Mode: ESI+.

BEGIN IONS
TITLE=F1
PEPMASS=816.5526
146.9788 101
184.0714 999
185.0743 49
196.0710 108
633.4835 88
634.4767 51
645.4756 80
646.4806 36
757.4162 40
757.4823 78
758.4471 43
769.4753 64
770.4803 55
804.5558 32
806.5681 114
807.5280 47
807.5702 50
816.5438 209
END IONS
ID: Ion formula probably C47H79NO8P+. RT 7.6 min.
Assigned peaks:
816.5438 = C47H79NO8P+ precursor
757.4823 = C44H70O8P+ (C3H9N lost)
184.0714 = C5H15NO4P+

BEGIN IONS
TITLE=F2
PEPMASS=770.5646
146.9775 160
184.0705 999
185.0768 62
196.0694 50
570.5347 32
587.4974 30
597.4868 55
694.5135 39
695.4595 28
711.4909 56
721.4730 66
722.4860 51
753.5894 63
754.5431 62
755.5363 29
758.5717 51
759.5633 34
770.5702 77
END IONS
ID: Ion formula probably C43H81NO8P+. RT 8.4 min.

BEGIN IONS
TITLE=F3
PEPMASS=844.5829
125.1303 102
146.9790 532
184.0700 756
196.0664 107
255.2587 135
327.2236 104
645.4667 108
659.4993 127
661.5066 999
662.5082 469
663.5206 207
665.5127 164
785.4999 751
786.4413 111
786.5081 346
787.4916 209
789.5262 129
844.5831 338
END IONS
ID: Ion formula probably C47H84NNaO8P+. RT 7.6 min.
Assigned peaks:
844.5831 = C47H84NNaO8P+ precursor
786.5081 = C43H74NNaO8P+ (C4H10 lost)

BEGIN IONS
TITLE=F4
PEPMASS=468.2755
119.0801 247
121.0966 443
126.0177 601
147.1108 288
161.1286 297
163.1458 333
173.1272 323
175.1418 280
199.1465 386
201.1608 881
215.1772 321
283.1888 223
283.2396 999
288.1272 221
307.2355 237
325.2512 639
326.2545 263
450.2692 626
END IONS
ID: Likely CC(CC(=O)NCCS(=O)(=O)O)C1CCC2C3C(O)CC4CC(O)CCC4(C)C3CCC12C or a close isomer (C25H43NO6S, [M+H-H2O]+). Class: Steroids and steroid derivatives. A better scan would help confirm this. Confidence 0.88. RT 4.2 min.
Candidates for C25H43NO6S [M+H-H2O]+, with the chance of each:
CC(CC(=O)NCCS(=O)(=O)O)C1CCC2C3C(O)CC4CC(O)CCC4(C)C3CCC12C, p=0.20
none of these, p=0.80
Assigned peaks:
450.2692 = C25H40NO4S+ (H2O lost)
325.2512 = C23H33O+
288.1272 = C13H22NO4S+
283.2396 = C21H31+
283.1888 = C16H27O4+
215.1772 = C16H23+
199.1465 = C15H19+
126.0177 = C5H4NO3+

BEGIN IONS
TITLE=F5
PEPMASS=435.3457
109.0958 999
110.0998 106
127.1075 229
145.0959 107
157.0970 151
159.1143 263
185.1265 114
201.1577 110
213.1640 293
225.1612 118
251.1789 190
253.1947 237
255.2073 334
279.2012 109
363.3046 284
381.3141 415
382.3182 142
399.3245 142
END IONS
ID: Ion formula C27H47O4+; adduct and structure open. Another ion of the same compound would help confirm this. Much of the strong signal is not assigned to this ion. RT 6.7 min.

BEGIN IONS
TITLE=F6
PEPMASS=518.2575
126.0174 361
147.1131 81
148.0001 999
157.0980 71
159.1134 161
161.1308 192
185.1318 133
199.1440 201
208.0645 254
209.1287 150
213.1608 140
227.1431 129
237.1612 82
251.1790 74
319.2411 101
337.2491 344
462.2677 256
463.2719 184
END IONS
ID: Ion formula probably C26H41NNaO6S+. Another ion of the same compound would help confirm this. Confidence 0.77. RT 3.9 min.
Assigned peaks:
208.0645 = C7H14NO4S+
185.1318 = C14H17+
148.0001 = C5H3NNaO3+

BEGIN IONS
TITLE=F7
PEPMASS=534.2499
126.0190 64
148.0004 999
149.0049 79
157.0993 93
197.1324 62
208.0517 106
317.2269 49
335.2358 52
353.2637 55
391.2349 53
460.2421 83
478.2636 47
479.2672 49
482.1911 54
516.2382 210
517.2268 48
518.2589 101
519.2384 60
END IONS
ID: Ion formula probably C26H41NNaO7S+. Another ion of the same compound would help confirm this. Confidence 0.79. RT 3.7 min.
Assigned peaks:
517.2268 = C26H38NaO7S+ (NH3 lost)
516.2382 = C26H39NNaO6S+ (H2O lost)
148.0004 = C5H3NNaO3+
126.0190 = C5H4NO3+

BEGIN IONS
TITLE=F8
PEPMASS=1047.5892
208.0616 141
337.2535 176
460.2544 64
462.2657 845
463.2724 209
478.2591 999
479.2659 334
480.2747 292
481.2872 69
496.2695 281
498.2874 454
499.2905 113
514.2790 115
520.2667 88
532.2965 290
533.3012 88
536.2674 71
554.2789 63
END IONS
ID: Ion formula probably C56H91N2O12S2+. Another ion of the same compound would help confirm this. Confidence 0.70. RT 4.1 min.

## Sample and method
Source given for the study: animalia
MS platform: maXis
Preparation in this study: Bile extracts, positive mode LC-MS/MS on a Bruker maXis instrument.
Method: positive mode LC-MS/MS, maXis
Material: bile
Data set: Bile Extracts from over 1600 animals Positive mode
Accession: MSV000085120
